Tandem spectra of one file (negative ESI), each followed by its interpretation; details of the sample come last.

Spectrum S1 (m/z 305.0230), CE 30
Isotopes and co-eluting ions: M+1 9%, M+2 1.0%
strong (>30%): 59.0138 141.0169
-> Likely salt cluster ion: C8H12O8Na3-. RT 1585 s.

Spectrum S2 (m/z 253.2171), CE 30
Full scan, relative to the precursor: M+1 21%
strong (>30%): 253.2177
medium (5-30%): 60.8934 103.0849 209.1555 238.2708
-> Likely formula C16H30O2 ([M-H]-, ion C16H29O2-). RT 1585 s.

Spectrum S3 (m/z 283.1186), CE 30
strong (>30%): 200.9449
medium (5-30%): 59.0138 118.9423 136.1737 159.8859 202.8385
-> Tentative composition C14H19O6-. This ion alone may not settle the call. The spectrum may be mixed. RT 1585 s.

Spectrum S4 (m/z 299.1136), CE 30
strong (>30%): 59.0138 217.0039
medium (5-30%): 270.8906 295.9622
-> Tentative composition C14H19O7-. This ion alone may not settle the call. The spectrum may be mixed. RT 1585 s.
Fragment ions: 59.0138 = C2H3O2-

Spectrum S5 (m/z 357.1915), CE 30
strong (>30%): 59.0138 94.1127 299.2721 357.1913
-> Tentative composition C18H29O7-. The spectrum may be mixed. RT 1585 s.

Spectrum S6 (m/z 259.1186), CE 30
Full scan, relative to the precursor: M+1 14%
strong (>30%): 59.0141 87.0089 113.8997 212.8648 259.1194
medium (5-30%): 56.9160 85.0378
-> Tentative composition C12H19O6-. RT 1586 s.
Chance of each structure for C12H20O6 [M-H]-: 8-[(2S,4S)-2,4-dihydroxy-3-oxooxolan-2-yl]octanoic acid, O=C(O)CCCCCCCC1(O)OCC(O)C1=O 16%; CC(=O)OCCCC(O)CC1CC(O)CC(=O)O1 7%; not listed 77%
Fragment ions: 59.0141 = C2H3O2-; 87.0089 = C3H3O3-; 259.1194 = precursor

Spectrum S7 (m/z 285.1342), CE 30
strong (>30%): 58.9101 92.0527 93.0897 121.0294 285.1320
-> Tentative composition C14H21O6-. The spectrum may be mixed. RT 1585 s.

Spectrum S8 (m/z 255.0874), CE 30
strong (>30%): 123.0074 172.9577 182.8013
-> Tentative composition C12H15O6-. This scan alone may not settle the call. The spectrum may be mixed. RT 1586 s.

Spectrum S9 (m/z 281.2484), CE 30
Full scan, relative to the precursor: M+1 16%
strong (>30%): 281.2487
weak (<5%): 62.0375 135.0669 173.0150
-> Tentative composition C18H33O2-. This scan alone may not settle the call. RT 1585 s.

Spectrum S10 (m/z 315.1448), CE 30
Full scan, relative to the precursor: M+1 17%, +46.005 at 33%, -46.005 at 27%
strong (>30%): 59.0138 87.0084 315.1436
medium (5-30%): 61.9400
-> Tentative composition C15H23O7-. RT 1586 s.
Fragment ions: 59.0138 = C2H3O2-; 87.0084 = C3H3O3-; 315.1436 = precursor

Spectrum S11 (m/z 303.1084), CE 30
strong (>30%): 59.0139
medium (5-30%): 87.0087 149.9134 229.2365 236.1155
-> Tentative composition C13H19O8-. The spectrum may be mixed. RT 1585 s.
Fragment ions: 59.0139 = C2H3O2-; 87.0087 = C3H3O3-

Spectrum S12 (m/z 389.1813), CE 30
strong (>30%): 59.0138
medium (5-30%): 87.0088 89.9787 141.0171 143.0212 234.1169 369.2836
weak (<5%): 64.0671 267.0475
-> Ion formula C18H29O9-; adduct and structure open. This scan alone may not settle the call. The spectrum may be mixed. RT 1585 s.
Fragment ions: 59.0138 = C2H3O2-; 87.0088 = C3H3O3-

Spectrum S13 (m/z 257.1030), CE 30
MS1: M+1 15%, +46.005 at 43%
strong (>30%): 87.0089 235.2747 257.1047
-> Tentative composition C12H17O6-. This scan alone may not settle the call. RT 1584 s.
Fragment ions: 87.0089 = C3H3O3-; 257.1047 = precursor

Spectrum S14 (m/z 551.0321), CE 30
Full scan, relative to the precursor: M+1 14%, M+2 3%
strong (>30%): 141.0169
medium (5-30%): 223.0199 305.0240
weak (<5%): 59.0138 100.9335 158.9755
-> Likely salt cluster ion: C14H21O14Na6-. RT 1586 s.

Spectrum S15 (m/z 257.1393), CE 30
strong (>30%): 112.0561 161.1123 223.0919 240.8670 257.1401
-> Ion formula C13H21O5-; adduct and structure open. This scan alone may not settle the call. The spectrum may be mixed. RT 1586 s.

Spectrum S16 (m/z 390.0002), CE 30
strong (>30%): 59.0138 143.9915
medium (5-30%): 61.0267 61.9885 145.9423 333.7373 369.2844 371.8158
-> Likely salt cluster ion: C8H12NO11Na4-. The spectrum may be mixed. RT 1585 s.

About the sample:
Species: Caenorhabditis elegans
MS platform: Thermo Orbitrap ID-X Tribrid
Sample metadata: method: negative mode lipidomics, C18; material: whole worms (day 1 adults); medium: NGM plates with OP50, 51 mM NaCl; time: day 1 adult; genotype: wild type; sample source: C.Elegans tissue
Study: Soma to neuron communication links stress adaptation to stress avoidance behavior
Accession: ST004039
